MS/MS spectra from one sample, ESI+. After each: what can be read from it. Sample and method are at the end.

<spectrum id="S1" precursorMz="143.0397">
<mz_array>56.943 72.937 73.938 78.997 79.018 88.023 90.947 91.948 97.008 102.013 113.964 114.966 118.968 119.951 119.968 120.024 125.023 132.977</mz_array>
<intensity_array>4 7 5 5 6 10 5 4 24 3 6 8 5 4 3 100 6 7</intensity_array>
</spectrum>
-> No confident match or formula. Retention time: 1116 s.

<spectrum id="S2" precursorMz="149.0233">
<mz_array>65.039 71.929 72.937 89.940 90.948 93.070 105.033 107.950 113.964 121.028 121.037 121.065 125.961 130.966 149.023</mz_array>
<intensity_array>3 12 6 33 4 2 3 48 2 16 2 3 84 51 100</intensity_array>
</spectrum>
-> Reads as inorganic or metal-containing ion. Confidence 0.80. Retention time: 1116 s.

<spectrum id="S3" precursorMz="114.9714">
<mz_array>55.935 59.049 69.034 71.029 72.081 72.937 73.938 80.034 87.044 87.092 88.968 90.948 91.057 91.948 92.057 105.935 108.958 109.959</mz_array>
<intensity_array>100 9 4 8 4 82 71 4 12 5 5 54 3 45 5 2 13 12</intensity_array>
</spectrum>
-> Reads as inorganic or metal-containing ion. Confidence 0.80. Retention time: 1116 s.

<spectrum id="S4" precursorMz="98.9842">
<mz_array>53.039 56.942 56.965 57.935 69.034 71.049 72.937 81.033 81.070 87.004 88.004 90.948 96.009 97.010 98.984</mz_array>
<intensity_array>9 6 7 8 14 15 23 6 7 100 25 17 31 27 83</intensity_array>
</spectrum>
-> Tentative composition H4O4P+. May be an in-source fragment. Much of the strong signal is not assigned to this ion. Retention time: 1116 s.

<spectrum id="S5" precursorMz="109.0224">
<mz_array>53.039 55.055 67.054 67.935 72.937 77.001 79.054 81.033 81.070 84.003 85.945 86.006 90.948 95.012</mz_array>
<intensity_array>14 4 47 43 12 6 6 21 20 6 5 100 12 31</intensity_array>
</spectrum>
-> No confident match or formula. Retention time: 1117 s.

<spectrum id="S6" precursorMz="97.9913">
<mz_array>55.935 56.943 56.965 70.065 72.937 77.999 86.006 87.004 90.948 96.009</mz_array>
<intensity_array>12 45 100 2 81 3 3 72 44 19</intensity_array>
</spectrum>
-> Reads as inorganic or metal-containing ion. Confidence 0.80. Retention time: 1117 s.

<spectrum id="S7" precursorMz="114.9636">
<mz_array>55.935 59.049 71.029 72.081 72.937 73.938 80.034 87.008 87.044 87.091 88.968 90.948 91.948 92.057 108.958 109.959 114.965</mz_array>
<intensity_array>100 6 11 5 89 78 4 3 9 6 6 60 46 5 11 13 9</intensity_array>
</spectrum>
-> Reads as inorganic or metal-containing ion. Confidence 0.80. Retention time: 1117 s.

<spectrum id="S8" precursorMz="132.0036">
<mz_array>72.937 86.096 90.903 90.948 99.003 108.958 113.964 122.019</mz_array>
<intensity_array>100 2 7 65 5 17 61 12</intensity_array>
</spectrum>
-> Reads as inorganic or metal-containing ion. A better scan would help confirm this. Confidence 0.78. Retention time: 1117 s.

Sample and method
Organism: Homo sapiens
Sample metadata: method: LC-MS/MS positive, data-dependent MS2 setting IE1; material: breast milk
Data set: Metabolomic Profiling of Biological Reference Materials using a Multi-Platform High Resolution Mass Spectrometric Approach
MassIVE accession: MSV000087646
